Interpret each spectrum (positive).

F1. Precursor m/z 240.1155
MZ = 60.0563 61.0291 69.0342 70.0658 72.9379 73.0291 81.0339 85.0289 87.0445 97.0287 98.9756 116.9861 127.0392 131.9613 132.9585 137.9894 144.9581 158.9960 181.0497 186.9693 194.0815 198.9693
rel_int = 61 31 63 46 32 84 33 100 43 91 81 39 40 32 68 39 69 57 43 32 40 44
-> Reads as metal adduct ion. A better scan would help confirm this. tR 0.3 min.

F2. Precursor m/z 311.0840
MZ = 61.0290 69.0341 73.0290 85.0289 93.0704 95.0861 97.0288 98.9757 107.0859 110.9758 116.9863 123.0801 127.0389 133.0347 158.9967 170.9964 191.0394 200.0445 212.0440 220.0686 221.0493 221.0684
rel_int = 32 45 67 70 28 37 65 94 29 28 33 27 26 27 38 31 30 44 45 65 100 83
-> Likely calcium adduct ion: CaC10H23O6S+. A better scan would help confirm this. tR 0.2 min.

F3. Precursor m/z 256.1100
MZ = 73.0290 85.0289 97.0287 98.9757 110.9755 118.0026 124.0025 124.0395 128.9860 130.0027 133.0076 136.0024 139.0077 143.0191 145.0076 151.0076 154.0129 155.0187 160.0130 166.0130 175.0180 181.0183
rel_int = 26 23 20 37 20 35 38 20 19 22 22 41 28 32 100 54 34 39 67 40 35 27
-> Reads as inorganic or metal-containing ion. A better scan would help confirm this. tR 0.3 min.

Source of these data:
Source given for the study: chemicals
Mass spectrometer: Q Exactive Plus
Study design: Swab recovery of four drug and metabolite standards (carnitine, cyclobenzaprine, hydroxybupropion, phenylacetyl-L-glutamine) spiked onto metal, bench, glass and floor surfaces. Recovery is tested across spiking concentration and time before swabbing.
Run details: material: hydroxybupropion; dose: 0.00001 uM; time: 45 min; setting: Metal surface
Study: Swabbing Project Massive Documents data
